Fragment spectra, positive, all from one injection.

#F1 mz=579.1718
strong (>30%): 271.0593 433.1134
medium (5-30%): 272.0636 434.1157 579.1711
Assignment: [M+H]+ of C27H30O14; a weak lead is Isorhoifolin, CC1OC(OCC2OC(Oc3cc(O)c4c(=O)cc(-c5ccc(O)cc5)oc4c3)C(O)C(O)C2O)C(O)C(O)C1O or something close to it. Estimated probability 0.68. Eluted at 2.6 min.
Candidates for C27H30O14 [M+H]+, with the chance of each: Isorhoifolin, CC1OC(OCC2OC(Oc3cc(O)c4c(=O)cc(-c5ccc(O)cc5)oc4c3)C(O)C(O)C2O)C(O)C(O)C1O, p=0.68 | none of these, p=0.32
Peak assignments: 579.1711 = precursor | 433.1134 = C21H21O10+ | 271.0593 = C15H11O5+

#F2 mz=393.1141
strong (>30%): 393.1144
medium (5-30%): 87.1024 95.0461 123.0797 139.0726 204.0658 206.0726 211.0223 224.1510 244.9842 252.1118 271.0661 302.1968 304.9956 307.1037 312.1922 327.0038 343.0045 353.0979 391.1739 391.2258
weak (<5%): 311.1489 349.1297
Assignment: Best ion formula, uncertain: C17H22NaO9+. Another ion of the same compound would help confirm this. Eluted at 2.6 min.

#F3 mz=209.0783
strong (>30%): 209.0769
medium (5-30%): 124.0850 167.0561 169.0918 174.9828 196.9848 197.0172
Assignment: Best ion formula, uncertain: C9H14NaO4+. Another ion of the same compound would help confirm this. Eluted at 2.5 min.

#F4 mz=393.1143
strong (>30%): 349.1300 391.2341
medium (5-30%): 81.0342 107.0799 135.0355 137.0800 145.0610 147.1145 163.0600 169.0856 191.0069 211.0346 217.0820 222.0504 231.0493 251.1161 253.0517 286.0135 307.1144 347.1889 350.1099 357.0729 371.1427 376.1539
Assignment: Neutral losses: HNCO to 350.1099, C3H2O3 to 307.1144, C6H8O6 to 217.0820. Eluted at 2.6 min.

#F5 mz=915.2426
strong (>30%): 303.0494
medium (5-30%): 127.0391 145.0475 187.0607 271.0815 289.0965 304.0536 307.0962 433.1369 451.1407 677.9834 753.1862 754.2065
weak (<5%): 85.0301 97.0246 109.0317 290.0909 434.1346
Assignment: Likely formula C39H46O25 ([M+H]+, ion C39H47O25+). Estimated probability 0.86. Eluted at 2.6 min.
Peak assignments: 753.1862 = C33H37O20+ | 307.0962 = C19H15O4+ | 303.0494 = C15H11O7+ | 271.0815 = C12H15O7+ | 187.0607 = C8H11O5+ | 145.0475 = C6H9O4+ | 127.0391 = C6H7O3+

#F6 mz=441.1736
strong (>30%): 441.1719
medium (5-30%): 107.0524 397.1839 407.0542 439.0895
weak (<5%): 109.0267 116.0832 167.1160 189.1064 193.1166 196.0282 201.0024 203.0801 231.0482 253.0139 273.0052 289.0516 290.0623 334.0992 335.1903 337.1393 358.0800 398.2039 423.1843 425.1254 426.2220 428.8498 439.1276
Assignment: Best ion formula, uncertain: C19H30NaO10+. This scan alone may not settle the call. Eluted at 2.5 min.

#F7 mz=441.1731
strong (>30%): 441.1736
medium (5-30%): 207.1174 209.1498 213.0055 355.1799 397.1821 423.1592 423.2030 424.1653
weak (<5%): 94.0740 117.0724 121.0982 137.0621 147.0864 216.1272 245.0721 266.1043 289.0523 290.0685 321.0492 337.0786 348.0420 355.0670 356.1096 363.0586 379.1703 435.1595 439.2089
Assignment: Best ion formula, uncertain: C19H30NaO10+. This scan alone may not settle the call. Eluted at 2.6 min.

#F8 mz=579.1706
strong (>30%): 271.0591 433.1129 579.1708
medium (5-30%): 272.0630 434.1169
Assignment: [M+H]+ of C27H30O14; a weak lead is Isorhoifolin, CC1OC(OCC2OC(Oc3cc(O)c4c(=O)cc(-c5ccc(O)cc5)oc4c3)C(O)C(O)C2O)C(O)C(O)C1O or something close to it. Estimated probability 0.68. Eluted at 2.6 min.
Candidates for C27H30O14 [M+H]+, with the chance of each: Isorhoifolin, CC1OC(OCC2OC(Oc3cc(O)c4c(=O)cc(-c5ccc(O)cc5)oc4c3)C(O)C(O)C2O)C(O)C(O)C1O, p=0.68 | none of these, p=0.32
Peak assignments: 579.1708 = precursor | 433.1129 = C21H21O10+ | 271.0591 = C15H11O5+

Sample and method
Sample origin: Citrus sinensis
Instrument: maXis 4G
Study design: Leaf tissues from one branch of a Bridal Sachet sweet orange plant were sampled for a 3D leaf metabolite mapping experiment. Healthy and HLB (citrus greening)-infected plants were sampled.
Extract: ethanol (100%)
Material: leaf
Project: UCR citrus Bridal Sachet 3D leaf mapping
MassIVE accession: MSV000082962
